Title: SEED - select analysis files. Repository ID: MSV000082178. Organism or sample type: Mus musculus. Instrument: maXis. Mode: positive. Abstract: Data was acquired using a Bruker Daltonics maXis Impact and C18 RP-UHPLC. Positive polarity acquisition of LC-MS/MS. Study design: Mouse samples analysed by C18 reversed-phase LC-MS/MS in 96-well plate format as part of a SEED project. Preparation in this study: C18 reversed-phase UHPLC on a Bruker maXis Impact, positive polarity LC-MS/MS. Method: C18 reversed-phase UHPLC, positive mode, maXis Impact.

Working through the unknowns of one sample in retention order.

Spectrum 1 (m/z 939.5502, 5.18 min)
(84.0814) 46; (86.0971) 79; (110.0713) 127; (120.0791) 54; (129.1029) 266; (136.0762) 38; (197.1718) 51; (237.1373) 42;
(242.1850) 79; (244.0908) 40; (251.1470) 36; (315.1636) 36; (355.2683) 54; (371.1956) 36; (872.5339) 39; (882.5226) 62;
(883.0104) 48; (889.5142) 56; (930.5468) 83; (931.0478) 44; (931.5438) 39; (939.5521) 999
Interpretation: Low-mass fragments fit 110.0713 C5H8N3+, 86.0971 C5H12N+, 84.0814 C5H10N+. Commonly read as 110.0713 (histidine immonium), 86.0971 (leucine or isoleucine immonium), 84.0814 (lysine or pipecolate immonium), though other structures fit. No formula scored well. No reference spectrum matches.

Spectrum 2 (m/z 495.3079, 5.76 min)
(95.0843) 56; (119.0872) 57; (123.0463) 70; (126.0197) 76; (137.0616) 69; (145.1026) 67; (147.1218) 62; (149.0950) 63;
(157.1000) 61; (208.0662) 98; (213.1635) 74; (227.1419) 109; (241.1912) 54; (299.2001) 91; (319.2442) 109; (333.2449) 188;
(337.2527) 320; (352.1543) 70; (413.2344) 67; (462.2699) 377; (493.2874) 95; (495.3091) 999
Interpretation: Best ion formula, uncertain: C29H44NaO5+. This ion alone may not settle the call. Estimated probability 0.64.
Peaks: 119.0872: C9H11+; 145.1026: C11H13+; 149.0950: C8H14NaO+; 227.1419: C14H20NaO+; 299.2001: C18H28NaO2+; 319.2442: C24H31+; 333.2449: C21H33O3+; 495.3091: C29H44NaO5+ precursor

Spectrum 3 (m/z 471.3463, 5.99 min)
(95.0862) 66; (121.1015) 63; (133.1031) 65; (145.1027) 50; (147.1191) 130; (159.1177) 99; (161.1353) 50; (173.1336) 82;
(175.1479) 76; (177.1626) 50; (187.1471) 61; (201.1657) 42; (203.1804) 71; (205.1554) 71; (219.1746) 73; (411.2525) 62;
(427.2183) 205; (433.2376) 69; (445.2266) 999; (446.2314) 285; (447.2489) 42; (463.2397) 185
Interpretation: Best ion formula, uncertain: C30H47O4+. This spectrum alone may not be enough to confirm it. Some main peaks are unassigned, so the spectrum may be mixed.

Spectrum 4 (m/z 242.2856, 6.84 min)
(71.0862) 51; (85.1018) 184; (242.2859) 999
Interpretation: Ion formula C16H36N+; adduct and structure open. Estimated probability 1.00.
Peaks: 71.0862: C5H11+; 85.1018: C6H13+; 242.2859: C16H36N+ precursor

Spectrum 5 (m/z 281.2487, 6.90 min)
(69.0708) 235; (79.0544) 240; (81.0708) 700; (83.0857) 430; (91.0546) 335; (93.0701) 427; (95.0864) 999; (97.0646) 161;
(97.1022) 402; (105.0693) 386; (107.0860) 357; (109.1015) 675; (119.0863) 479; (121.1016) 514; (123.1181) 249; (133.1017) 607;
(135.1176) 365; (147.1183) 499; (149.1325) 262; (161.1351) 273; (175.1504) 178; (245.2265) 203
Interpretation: A weak lead: FA 18:1;O, C18H34O3, [M+H-H2O]+. Estimated probability 0.56.
Peaks: 69.0708: C5H9+; 79.0544: C6H7+; 81.0708: C6H9+; 83.0857: C6H11+; 91.0546: C7H7+; 93.0701: C7H9+; 95.0864: C7H11+; 97.0646: C6H9O+; 97.1022: C7H13+; 107.0860: C8H11+; 109.1015: C8H13+; 119.0863: C9H11+; 121.1016: C9H13+; 123.1181: C9H15+; 133.1017: C10H13+; 135.1176: C10H15+; 147.1183: C11H15+; 149.1325: C11H17+; 245.2265: C18H29+

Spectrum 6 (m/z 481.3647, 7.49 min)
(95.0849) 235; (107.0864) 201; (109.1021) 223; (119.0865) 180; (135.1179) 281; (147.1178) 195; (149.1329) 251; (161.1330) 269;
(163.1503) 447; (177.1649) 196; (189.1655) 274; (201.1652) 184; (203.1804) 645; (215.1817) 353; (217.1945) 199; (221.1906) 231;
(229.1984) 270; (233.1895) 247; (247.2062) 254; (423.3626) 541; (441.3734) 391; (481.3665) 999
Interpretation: Likely formula C30H50O3 ([M+Na]+, ion C30H50NaO3+). Estimated probability 0.87.
Peaks: 107.0864: C8H11+; 109.1021: C8H13+; 119.0865: C9H11+; 135.1179: C10H15+; 147.1178: C11H15+; 149.1329: C11H17+; 161.1330: C12H17+; 177.1649: C13H21+; 189.1655: C14H21+; 201.1652: C15H21+; 203.1804: C15H23+; 215.1817: C16H23+; 221.1906: C15H25O+; 233.1895: C14H26NaO+; 481.3665: C30H50NaO3+ precursor

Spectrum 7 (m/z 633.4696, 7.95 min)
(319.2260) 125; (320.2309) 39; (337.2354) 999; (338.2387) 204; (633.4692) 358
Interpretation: Likely formula C36H66O7 ([M+Na]+, ion C36H66NaO7+). Estimated probability 0.71.
Candidates for C36H66O7 [M+Na]+, with the chance of each: CCCCCC=CCC(O)C(O)CCCCCCCC(=O)OC(CCCCCCCC(=O)O)C(O)CC=CCCCCC (in silico) 0.06; CCCCCC=CCC(O)C(O)CCCCCCCC(=O)OC(CC=CCCCCC)C(O)CCCCCCCC(=O)O (in silico) 0.03; CCCCCCC(O)CC=CCCCCCCC(O)C(=O)OC(CCCCCCC=CCC(O)CCCCCC)C(=O)O (in silico) 0.03; none of these 0.88
Peaks: 319.2260: C18H32NaO3+; 337.2354: C18H34NaO4+; 633.4692: C36H66NaO7+ precursor

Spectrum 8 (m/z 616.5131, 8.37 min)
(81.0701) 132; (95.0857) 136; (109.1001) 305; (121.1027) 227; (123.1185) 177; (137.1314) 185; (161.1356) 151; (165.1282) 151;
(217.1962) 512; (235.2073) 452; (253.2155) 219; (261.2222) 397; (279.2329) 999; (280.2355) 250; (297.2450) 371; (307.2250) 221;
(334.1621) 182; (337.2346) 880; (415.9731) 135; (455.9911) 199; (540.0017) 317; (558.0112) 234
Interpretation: Low-mass fragments fit 123.1185 C9H15+, 121.1027 C9H13+, 95.0857 C7H11+, 81.0701 C6H9+. No formula scored well. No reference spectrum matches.
